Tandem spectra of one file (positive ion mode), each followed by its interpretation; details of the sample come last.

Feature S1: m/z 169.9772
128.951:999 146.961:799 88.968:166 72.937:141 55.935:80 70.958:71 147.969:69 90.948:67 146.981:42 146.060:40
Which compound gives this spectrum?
Likely inorganic or metal-containing ion. Retention time: 5.6 min.

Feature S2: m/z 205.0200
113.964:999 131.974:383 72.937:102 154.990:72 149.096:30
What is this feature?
Likely inorganic or metal-containing ion. Retention time: 6.1 min.

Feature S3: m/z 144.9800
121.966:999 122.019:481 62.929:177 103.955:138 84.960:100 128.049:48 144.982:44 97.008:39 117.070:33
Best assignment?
Likely inorganic or metal-containing ion. Retention time: 5.5 min.

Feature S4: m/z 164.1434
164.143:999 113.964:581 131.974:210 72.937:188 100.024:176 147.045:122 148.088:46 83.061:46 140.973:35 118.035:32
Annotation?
Likely inorganic or metal-containing ion. This scan alone may not settle the call. Retention time: 6.0 min.

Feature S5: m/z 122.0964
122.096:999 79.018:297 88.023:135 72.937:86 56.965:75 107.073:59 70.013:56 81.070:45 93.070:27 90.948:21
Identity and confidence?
Likely formula C8H11N ([M+H]+, ion C8H12N+). Retention time: 5.4 min.

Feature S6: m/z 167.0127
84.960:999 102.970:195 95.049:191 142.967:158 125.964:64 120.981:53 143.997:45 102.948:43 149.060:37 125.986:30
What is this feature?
Likely inorganic or metal-containing ion. Retention time: 5.6 min.

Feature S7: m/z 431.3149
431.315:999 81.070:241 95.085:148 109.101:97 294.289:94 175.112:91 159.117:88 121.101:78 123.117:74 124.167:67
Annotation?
Tentative composition C27H43O4+. Retention time: 6.2 min.
Fragment ions: 431.315: precursor | 175.112: C12H15O+ | 159.117: C12H15+ | 123.117: C9H15+ | 121.101: C9H13+ | 109.101: C8H13+ | 95.085: C7H11+ | 81.070: C6H9+

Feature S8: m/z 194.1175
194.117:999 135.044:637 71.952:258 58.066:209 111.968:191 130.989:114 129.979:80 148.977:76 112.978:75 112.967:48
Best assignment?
Likely formula C11H16NO2 ([M]+, ion C11H16NO2+). Retention time: 6.1 min.
Ranked candidates for C11H16NO2 [M]+: (4-carboxyphenyl)methyl-trimethylazanium, C[N+](C)(C)Cc1ccc(C(=O)O)cc1, p=48% | (3-carboxyphenyl)methyl-trimethylazanium, C[N+](C)(C)Cc1cccc(C(=O)O)c1, p=3% | not listed, p=49%
Fragment ions: 194.117: precursor | 135.044: C8H7O2+ | 58.066: C3H8N+

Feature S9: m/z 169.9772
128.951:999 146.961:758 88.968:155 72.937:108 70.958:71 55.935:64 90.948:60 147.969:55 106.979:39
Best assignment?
Likely inorganic or metal-containing ion. Retention time: 6.1 min.

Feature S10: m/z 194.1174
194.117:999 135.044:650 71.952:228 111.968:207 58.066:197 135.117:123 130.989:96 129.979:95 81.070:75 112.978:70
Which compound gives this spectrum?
Likely formula C11H16NO2 ([M]+, ion C11H16NO2+). Retention time: 5.7 min.
Ranked candidates for C11H16NO2 [M]+: (4-carboxyphenyl)methyl-trimethylazanium, C[N+](C)(C)Cc1ccc(C(=O)O)cc1, p=48% | (3-carboxyphenyl)methyl-trimethylazanium, C[N+](C)(C)Cc1cccc(C(=O)O)c1, p=3% | not listed, p=49%
Fragment ions: 194.117: precursor | 135.117: C10H15+ | 135.044: C8H7O2+ | 81.070: C6H9+ | 58.066: C3H8N+

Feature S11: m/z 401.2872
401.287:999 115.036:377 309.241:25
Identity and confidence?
Likely formula C20H42O6 ([M+Na]+, ion C20H42NaO6+). Retention time: 6.0 min.
Fragment ions: 401.287: precursor | 309.241: C17H34NaO3+ | 115.036: C3H8NaO3+

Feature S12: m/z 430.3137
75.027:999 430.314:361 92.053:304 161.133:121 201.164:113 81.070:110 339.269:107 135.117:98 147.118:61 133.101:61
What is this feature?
Likely formula C27H47NO3S ([M+H-2H2O]+, ion C27H44NOS+). Retention time: 5.3 min.
Ranked candidates for C27H47NO3S [M+H-2H2O]+: CSCCNC(=O)CCC(C)C1CCC2C3C(O)CC4CC(O)CCC4(C)C3CCC12C, p=24% | CSCCNC(=O)CCC(C)C1CCC2C3CC(O)C4CC(O)CCC4(C)C3CCC12C (in silico), p=11% | CSCCNC(=O)CCC(C)C1CCC2C3CCC4CC(O)CCC4(C)C3CC(O)C12C, p=4% | not listed, p=61%
Fragment ions: 430.314: precursor | 339.269: C24H35O+ | 201.164: C15H21+ | 161.133: C12H17+ | 147.118: C11H15+ | 135.117: C10H15+ | 133.101: C10H13+ | 92.053: C3H10NS+ | 81.070: C6H9+ | 75.027: C3H7S+

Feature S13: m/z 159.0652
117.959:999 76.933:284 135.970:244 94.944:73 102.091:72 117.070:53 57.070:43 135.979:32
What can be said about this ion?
Likely inorganic or metal-containing ion. Retention time: 5.6 min.

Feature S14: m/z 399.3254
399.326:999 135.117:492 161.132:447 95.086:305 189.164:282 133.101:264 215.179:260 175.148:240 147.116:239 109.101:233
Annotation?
Likely formula C27H46O4 ([M+H-2H2O]+, ion C27H43O2+). Class: Steroids and steroid derivatives. Retention time: 6.1 min.
Ranked candidates: 3beta,7beta-Dihydroxy-5beta-cholestan-26-oic acid, CC(CCCC(C)C1CCC2C3C(O)CC4CC(O)CCC4(C)C3CCC12C)C(=O)O as [M+H-2H2O]+, p=20% | 3-hydroxy-5-cholestenoic acid, CC(CCCC(C)C1CCC2C3CC=C4CC(O)CCC4(C)C3CCC12C)C(=O)O as [M+H-H2O]+, p=20% | not listed, p=60%
Fragment ions: 399.326: precursor | 215.179: C16H23+ | 189.164: C14H21+ | 175.148: C13H19+ | 161.132: C12H17+ | 147.116: C11H15+ | 135.117: C10H15+ | 133.101: C10H13+ | 109.101: C8H13+ | 95.086: C7H11+

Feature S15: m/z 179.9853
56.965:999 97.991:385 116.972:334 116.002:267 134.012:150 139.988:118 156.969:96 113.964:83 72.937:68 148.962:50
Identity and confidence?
Likely inorganic or metal-containing ion. Retention time: 5.7 min.

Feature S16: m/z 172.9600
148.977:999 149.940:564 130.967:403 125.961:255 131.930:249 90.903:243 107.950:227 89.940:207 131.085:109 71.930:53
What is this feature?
Likely inorganic or metal-containing ion. Retention time: 5.5 min.

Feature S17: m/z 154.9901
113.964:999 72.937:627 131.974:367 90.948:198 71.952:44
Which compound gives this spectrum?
Likely inorganic or metal-containing ion. Retention time: 5.8 min.

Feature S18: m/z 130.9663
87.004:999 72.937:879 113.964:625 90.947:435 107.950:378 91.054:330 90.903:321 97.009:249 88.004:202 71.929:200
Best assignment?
Likely inorganic or metal-containing ion. Retention time: 5.4 min.

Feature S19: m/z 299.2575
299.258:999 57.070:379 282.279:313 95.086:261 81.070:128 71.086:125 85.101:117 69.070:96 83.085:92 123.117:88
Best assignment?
Probably MG 15:0, C18H36O4, as [M+H-H2O]+. Retention time: 5.9 min.
Fragment ions: 299.258: precursor | 123.117: C9H15+ | 95.086: C7H11+ | 85.101: C6H13+ | 83.085: C6H11+ | 81.070: C6H9+ | 71.086: C5H11+ | 69.070: C5H9+ | 57.070: C4H9+

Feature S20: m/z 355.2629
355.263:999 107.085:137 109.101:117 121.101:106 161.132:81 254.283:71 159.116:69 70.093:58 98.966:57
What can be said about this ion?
Tentative composition C24H35O2+. Retention time: 6.1 min.
Ranked candidates: CCOC(=O)C=C(C)C=C1C=C(C)C(=CC2=C(C)CCCC2(C)C)CC1 as [M+H]+, p=16% | Anagestone acetate, CC(=O)OC1(C(C)=O)CCC2C3CC(C)C4=CCCCC4(C)C3CCC21C as [M+H-H2O]+, p=8% | CC1CCC2(C)C(=CCC3C2CCC2(C)C(C4=CC(=O)OC4)CCC32)C1 as [M+H]+, p=5% | CC(C)=CCCC(C)=CCCC(C)=CCC1=CCC(c2ccoc2)OC1 as [M+H]+, p=3% | not listed, p=68%
Fragment ions: 355.263: precursor | 161.132: C12H17+ | 159.116: C12H15+ | 121.101: C9H13+ | 109.101: C8H13+ | 107.085: C8H11+

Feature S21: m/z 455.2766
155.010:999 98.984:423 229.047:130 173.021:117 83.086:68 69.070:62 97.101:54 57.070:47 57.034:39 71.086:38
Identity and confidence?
A weak lead: LPG O-15:1, C21H43O8P, [M+H]+. Retention time: 6.2 min.
Fragment ions: 229.047: C6H14O7P+ | 173.021: C3H10O6P+ | 155.010: C3H8O5P+ | 98.984: H4O4P+ | 97.101: C7H13+ | 83.086: C6H11+ | 69.070: C5H9+ | 57.070: C4H9+

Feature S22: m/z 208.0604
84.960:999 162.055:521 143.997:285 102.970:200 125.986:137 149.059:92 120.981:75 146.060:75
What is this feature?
Likely formula C10H9NO4 ([M+H]+, ion C10H10NO4+). Some main peaks are unassigned, so the spectrum may be mixed. Retention time: 5.6 min.

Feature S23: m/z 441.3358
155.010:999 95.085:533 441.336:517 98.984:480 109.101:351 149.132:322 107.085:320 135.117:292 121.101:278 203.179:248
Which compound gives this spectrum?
The ion is C29H45O3+. This scan alone may not settle the call. Retention time: 6.0 min.
Fragment ions: 441.336: precursor | 203.179: C15H23+ | 149.132: C11H17+ | 135.117: C10H15+ | 121.101: C9H13+ | 109.101: C8H13+ | 107.085: C8H11+ | 95.085: C7H11+

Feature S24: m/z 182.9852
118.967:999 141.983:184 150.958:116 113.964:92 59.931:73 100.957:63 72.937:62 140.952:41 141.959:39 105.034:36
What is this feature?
Likely inorganic or metal-containing ion. Retention time: 5.5 min.

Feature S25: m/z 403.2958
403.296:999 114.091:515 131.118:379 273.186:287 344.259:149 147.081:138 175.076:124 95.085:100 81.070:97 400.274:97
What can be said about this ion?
Tentative composition C24H39N2O3+. Retention time: 5.3 min.
Fragment ions: 403.296: precursor | 344.259: C22H34NO2+ | 175.076: C11H11O2+ | 147.081: C10H11O+ | 131.118: C6H15N2O+ | 114.091: C6H12NO+ | 95.085: C7H11+ | 81.070: C6H9+

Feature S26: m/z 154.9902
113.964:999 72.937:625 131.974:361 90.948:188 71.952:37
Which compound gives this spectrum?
Likely inorganic or metal-containing ion. Retention time: 5.3 min.

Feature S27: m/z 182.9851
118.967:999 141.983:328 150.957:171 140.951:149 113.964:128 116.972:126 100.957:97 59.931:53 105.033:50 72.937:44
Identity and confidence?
Likely inorganic or metal-containing ion. Retention time: 5.8 min.

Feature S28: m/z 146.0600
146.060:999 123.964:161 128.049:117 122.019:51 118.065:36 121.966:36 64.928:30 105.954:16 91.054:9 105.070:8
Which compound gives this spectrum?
The ion is C9H8NO+. Retention time: 5.6 min.

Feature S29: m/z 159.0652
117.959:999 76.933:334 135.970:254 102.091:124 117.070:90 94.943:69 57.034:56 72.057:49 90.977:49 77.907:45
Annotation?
Likely inorganic or metal-containing ion. Retention time: 6.1 min.

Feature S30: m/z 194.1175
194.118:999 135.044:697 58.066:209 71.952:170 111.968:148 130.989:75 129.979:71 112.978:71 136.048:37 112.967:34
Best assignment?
Likely formula C11H16NO2 ([M]+, ion C11H16NO2+). Retention time: 5.2 min.
Ranked candidates for C11H16NO2 [M]+: (4-carboxyphenyl)methyl-trimethylazanium, C[N+](C)(C)Cc1ccc(C(=O)O)cc1, p=48% | (3-carboxyphenyl)methyl-trimethylazanium, C[N+](C)(C)Cc1cccc(C(=O)O)c1, p=3% | not listed, p=49%
Fragment ions: 194.118: precursor | 135.044: C8H7O2+ | 58.066: C3H8N+

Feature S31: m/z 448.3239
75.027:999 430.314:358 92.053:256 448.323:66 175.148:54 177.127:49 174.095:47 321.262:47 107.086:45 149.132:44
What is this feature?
Tentative composition C27H46NO2S+. Retention time: 5.9 min.
Ranked candidates for C27H47NO3S [M+H-H2O]+: CSCCNC(=O)CCC(C)C1CCC2C3C(O)CC4CC(O)CCC4(C)C3CCC12C, p=41% | CSCCNC(=O)CCC(C)C1CCC2C3CCC4CC(O)CCC4(C)C3CC(O)C12C, p=5% | not listed, p=54%
Fragment ions: 448.323: precursor | 430.314: C27H44NOS+ | 321.262: C21H37S+ | 177.127: C12H17O+ | 175.148: C13H19+ | 174.095: C8H16NOS+ | 149.132: C11H17+ | 107.086: C8H11+ | 92.053: C3H10NS+ | 75.027: C3H7S+

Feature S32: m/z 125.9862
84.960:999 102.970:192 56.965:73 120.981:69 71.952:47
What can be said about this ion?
Probably not a sample metabolite as such: calcium adduct ion, CaC3H4NO2+. Retention time: 5.6 min.

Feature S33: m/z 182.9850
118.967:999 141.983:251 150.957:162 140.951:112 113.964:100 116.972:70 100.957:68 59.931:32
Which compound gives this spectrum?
Likely inorganic or metal-containing ion. Retention time: 6.2 min.

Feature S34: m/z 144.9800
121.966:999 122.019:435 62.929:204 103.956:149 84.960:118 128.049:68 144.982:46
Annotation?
Likely inorganic or metal-containing ion. Retention time: 5.9 min.

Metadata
Sample origin: Rattus norvegicus
MS platform: Q Exactive
Study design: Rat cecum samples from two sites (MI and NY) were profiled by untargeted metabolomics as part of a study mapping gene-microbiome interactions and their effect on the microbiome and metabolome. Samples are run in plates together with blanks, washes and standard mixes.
Run details: method: C18 reverse phase, positive mode, Q Exactive; extract: 50% MeOH; setting: site NY; material: cecum
Dataset: CMI - SEED - Cecum Metabolomics
Tags: rat, cecum, SEED, CMI
